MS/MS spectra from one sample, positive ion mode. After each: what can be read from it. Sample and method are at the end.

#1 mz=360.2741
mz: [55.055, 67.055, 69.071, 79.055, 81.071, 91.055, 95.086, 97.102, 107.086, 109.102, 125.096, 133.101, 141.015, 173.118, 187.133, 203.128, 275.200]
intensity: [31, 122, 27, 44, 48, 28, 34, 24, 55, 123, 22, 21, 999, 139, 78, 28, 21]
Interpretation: Ion C19H38NO5+, likely [M+NH4]+ of C19H34O5; structure open. Much of the strong signal is not assigned to this ion. Collision energy 27.5.

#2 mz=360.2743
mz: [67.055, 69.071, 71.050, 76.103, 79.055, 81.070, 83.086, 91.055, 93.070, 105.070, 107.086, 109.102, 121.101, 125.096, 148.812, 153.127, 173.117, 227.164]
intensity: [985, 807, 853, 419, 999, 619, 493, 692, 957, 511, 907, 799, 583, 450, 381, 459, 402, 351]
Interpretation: Ion C19H38NO5+, likely [M+NH4]+ of C19H34O5; structure open. (p = 0.79). Collision energy 27.5.
Annotated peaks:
  67.055 = C5H7+
  69.071 = C5H9+
  71.050 = C4H7O+
  79.055 = C6H7+
  81.070 = C6H9+
  83.086 = C6H11+
  91.055 = C7H7+
  93.070 = C7H9+
  105.070 = C8H9+
  107.086 = C8H11+
  109.102 = C8H13+
  121.101 = C9H13+
  125.096 = C8H13O+
  153.127 = C10H17O+
  173.117 = C9H17O3+
  227.164 = C13H23O3+

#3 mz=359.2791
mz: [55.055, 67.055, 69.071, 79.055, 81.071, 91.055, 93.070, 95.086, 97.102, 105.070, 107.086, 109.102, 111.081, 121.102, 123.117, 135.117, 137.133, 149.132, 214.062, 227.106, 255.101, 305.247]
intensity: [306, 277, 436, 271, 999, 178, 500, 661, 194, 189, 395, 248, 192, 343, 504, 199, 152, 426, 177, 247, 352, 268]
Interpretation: Ion C20H39O5+, likely [M+H]+ of C20H38O5; structure open. (p = 0.71). Collision energy 27.5.
Annotated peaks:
  55.055 = C4H7+
  67.055 = C5H7+
  69.071 = C5H9+
  79.055 = C6H7+
  81.071 = C6H9+
  91.055 = C7H7+
  93.070 = C7H9+
  95.086 = C7H11+
  97.102 = C7H13+
  105.070 = C8H9+
  107.086 = C8H11+
  109.102 = C8H13+
  111.081 = C7H11O+
  121.102 = C9H13+
  123.117 = C9H15+
  135.117 = C10H15+
  137.133 = C10H17+
  149.132 = C11H17+

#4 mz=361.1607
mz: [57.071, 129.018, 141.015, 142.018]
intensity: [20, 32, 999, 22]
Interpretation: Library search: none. Ranked ion formulas (unconfirmed): C15H25N2O8+ (84% of fragment height). Top candidate: [M+H]+ of C15H24N2O8. Collision energy 27.5.

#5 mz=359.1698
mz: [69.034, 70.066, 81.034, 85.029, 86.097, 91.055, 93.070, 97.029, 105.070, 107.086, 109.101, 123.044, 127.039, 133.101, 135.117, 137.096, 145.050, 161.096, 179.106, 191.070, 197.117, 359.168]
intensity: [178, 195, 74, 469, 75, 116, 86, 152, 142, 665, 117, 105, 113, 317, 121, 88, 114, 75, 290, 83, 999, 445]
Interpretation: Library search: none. Formula: undetermined. Neutral losses: C6H10O5 to 197.117, C6H12O6 to 179.106. Fragments with one fitting formula: 145.050 C6H9O4+, 137.096 C9H13O+, 135.117 C10H15+, 133.101 C10H13+, 127.039 C6H7O3+, 123.044 C7H7O2+, 109.101 C8H13+, 107.086 C8H11+, 105.070 C8H9+, 97.029 C5H5O2+, 93.070 C7H9+, 91.055 C7H7+, 86.097 C5H12N+, 81.034 C5H5O+. Collision energy 27.5.

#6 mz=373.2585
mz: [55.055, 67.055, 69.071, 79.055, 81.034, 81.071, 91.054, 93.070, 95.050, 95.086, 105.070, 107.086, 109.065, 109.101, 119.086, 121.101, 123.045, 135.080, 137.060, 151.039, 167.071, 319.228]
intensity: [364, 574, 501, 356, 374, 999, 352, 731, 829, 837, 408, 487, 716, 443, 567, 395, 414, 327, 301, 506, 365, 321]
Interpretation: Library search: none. Formula: undetermined. Neutral losses: 3 H2O to 319.228. Fragments with one fitting formula: 167.071 C9H11O3+, 123.045 C7H7O2+, 121.101 C9H13+, 119.086 C9H11+, 109.101 C8H13+, 109.065 C7H9O+, 107.086 C8H11+, 105.070 C8H9+, 95.086 C7H11+, 95.050 C6H7O+, 93.070 C7H9+, 91.054 C7H7+. Possible markers: 91.054 (benzyl or tropylium). Collision energy 27.5.

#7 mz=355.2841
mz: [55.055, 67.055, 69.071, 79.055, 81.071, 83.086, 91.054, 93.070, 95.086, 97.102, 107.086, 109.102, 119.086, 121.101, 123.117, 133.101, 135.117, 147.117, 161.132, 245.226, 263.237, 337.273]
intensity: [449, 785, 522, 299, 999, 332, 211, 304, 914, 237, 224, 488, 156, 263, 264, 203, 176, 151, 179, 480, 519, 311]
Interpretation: Ion C21H39O4+, likely [M+H]+ of C21H38O4; structure open. (p = 0.97). Collision energy 27.5.
Annotated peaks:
  55.055 = C4H7+
  67.055 = C5H7+
  69.071 = C5H9+
  79.055 = C6H7+
  81.071 = C6H9+
  83.086 = C6H11+
  91.054 = C7H7+
  93.070 = C7H9+
  95.086 = C7H11+
  97.102 = C7H13+
  107.086 = C8H11+
  109.102 = C8H13+
  119.086 = C9H11+
  121.101 = C9H13+
  123.117 = C9H15+
  133.101 = C10H13+
  135.117 = C10H15+
  147.117 = C11H15+
  161.132 = C12H17+
  245.226 = C18H29+
  263.237 = C18H31O+ loss of C3H8O3
  337.273 = C21H37O3+ loss of H2O

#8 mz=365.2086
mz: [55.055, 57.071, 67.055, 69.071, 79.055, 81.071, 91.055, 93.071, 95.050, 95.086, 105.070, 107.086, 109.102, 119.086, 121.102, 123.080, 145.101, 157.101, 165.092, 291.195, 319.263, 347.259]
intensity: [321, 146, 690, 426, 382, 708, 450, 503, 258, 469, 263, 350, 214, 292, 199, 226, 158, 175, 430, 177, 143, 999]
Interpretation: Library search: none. Formula: undetermined. Fragments with one fitting formula: 165.092 C10H13O2+, 157.101 C12H13+, 145.101 C11H13+, 123.080 C8H11O+, 121.102 C9H13+, 119.086 C9H11+, 109.102 C8H13+, 107.086 C8H11+, 105.070 C8H9+, 95.086 C7H11+, 93.071 C7H9+. Collision energy 27.5.

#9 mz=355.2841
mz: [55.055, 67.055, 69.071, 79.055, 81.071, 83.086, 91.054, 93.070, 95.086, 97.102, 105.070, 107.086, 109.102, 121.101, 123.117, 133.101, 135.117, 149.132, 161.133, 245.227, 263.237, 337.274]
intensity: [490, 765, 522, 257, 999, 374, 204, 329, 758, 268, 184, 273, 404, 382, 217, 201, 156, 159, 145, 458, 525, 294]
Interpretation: Ion C21H39O4+, likely [M+H]+ of C21H38O4; structure open. (p = 0.97). Collision energy 27.5.
Annotated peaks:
  55.055 = C4H7+
  67.055 = C5H7+
  69.071 = C5H9+
  79.055 = C6H7+
  81.071 = C6H9+
  83.086 = C6H11+
  91.054 = C7H7+
  93.070 = C7H9+
  95.086 = C7H11+
  97.102 = C7H13+
  105.070 = C8H9+
  107.086 = C8H11+
  109.102 = C8H13+
  121.101 = C9H13+
  123.117 = C9H15+
  133.101 = C10H13+
  135.117 = C10H15+
  149.132 = C11H17+
  161.133 = C12H17+
  245.227 = C18H29+
  263.237 = C18H31O+ loss of C3H8O3
  337.274 = C21H37O3+ loss of H2O

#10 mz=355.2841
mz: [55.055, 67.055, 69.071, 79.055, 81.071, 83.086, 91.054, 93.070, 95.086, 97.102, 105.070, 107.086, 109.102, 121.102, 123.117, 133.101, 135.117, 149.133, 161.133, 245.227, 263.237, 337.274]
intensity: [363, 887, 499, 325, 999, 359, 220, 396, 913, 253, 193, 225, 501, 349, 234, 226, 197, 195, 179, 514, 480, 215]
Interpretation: Ion C21H39O4+, likely [M+H]+ of C21H38O4; structure open. (p = 0.97). Collision energy 27.5.
Annotated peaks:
  55.055 = C4H7+
  67.055 = C5H7+
  69.071 = C5H9+
  79.055 = C6H7+
  81.071 = C6H9+
  83.086 = C6H11+
  91.054 = C7H7+
  93.070 = C7H9+
  95.086 = C7H11+
  97.102 = C7H13+
  105.070 = C8H9+
  107.086 = C8H11+
  109.102 = C8H13+
  121.102 = C9H13+
  123.117 = C9H15+
  133.101 = C10H13+
  135.117 = C10H15+
  149.133 = C11H17+
  161.133 = C12H17+
  245.227 = C18H29+
  263.237 = C18H31O+ loss of C3H8O3
  337.274 = C21H37O3+ loss of H2O

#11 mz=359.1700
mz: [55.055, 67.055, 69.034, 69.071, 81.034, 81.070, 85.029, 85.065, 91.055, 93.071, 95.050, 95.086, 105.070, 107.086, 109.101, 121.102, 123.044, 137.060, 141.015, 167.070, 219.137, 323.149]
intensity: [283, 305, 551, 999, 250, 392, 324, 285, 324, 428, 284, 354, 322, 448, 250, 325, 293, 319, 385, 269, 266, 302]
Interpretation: Ion C17H27O8+, likely [M+H]+ of C17H26O8; structure open. (p = 0.86). Collision energy 27.5.
Annotated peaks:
  55.055 = C4H7+
  67.055 = C5H7+
  69.034 = C4H5O+
  69.071 = C5H9+
  81.034 = C5H5O+
  81.070 = C6H9+
  85.029 = C4H5O2+
  85.065 = C5H9O+
  91.055 = C7H7+
  93.071 = C7H9+
  95.050 = C6H7O+
  95.086 = C7H11+
  105.070 = C8H9+
  107.086 = C8H11+
  109.101 = C8H13+
  121.102 = C9H13+
  123.044 = C7H7O2+
  137.060 = C8H9O2+
  167.070 = C9H11O3+
  323.149 = C17H23O6+ loss of 2 H2O

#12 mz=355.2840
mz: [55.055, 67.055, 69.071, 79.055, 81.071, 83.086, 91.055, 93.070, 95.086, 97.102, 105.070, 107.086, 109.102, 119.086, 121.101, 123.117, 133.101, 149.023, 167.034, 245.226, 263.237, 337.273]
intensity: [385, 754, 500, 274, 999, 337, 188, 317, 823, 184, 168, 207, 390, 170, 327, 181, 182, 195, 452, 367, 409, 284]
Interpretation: The ion is C21H39O4+. (p = 1.00). Collision energy 27.5.
Annotated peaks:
  55.055 = C4H7+
  67.055 = C5H7+
  69.071 = C5H9+
  79.055 = C6H7+
  81.071 = C6H9+
  83.086 = C6H11+
  91.055 = C7H7+
  93.070 = C7H9+
  95.086 = C7H11+
  97.102 = C7H13+
  105.070 = C8H9+
  107.086 = C8H11+
  109.102 = C8H13+
  119.086 = C9H11+
  121.101 = C9H13+
  123.117 = C9H15+
  133.101 = C10H13+
  245.226 = C18H29+
  263.237 = C18H31O+ loss of C3H8O3
  337.273 = C21H37O3+ loss of H2O

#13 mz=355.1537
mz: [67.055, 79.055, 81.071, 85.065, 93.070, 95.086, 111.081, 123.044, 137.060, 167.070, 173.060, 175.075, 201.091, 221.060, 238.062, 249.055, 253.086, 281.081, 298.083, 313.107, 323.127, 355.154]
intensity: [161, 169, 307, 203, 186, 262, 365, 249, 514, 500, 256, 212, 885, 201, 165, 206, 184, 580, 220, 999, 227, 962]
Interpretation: Tentative composition C21H23O5+. (p = 0.86). Collision energy 27.5.
Annotated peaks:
  67.055 = C5H7+
  79.055 = C6H7+
  81.071 = C6H9+
  85.065 = C5H9O+
  93.070 = C7H9+
  95.086 = C7H11+
  111.081 = C7H11O+
  123.044 = C7H7O2+
  137.060 = C8H9O2+
  167.070 = C9H11O3+
  173.060 = C11H9O2+
  175.075 = C11H11O2+
  201.091 = C13H13O2+
  221.060 = C15H9O2+
  238.062 = C15H10O3+•
  253.086 = C16H13O3+
  281.081 = C17H13O4+ loss of C4H10O
  298.083 = C17H14O5+•
  313.107 = C18H17O5+ loss of C3H6
  355.154 = C21H23O5+ precursor

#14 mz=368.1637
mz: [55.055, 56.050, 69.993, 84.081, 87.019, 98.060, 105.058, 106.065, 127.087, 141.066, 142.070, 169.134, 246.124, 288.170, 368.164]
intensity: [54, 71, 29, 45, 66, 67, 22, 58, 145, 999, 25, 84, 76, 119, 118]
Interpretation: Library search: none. Ranked ion formulas (unconfirmed): C17H26N3O4S+ (82% of fragment height). Top candidate: [M+H]+ of C17H25N3O4S. Under C17H26N3O4S+: fragment formulas: 288.170 C16H22N3O2+, 246.124 C13H16N3O2+, 169.134 C9H17N2O+, 141.066 C6H9N2O2+, 127.087 C6H11N2O+, 106.065 C7H8N+, 98.060 C5H8NO+, 87.019 C2H3N2O2+, 84.081 C5H10N+, 56.050 C3H6N+, 55.055 C4H7+. Collision energy 27.5.

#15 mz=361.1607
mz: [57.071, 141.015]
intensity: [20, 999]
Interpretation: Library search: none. Ranked ion formulas (unconfirmed): C15H25N2O8+ (82% of fragment height). Top candidate: [M+H]+ of C15H24N2O8. Collision energy 27.5.

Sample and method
Species named by the depositors: Artocarpus heterophyllus
MS platform: Q Exactive
Project: Reference metabolome of Artocarpus heterophyllus, several tissues, redundant spectra removed
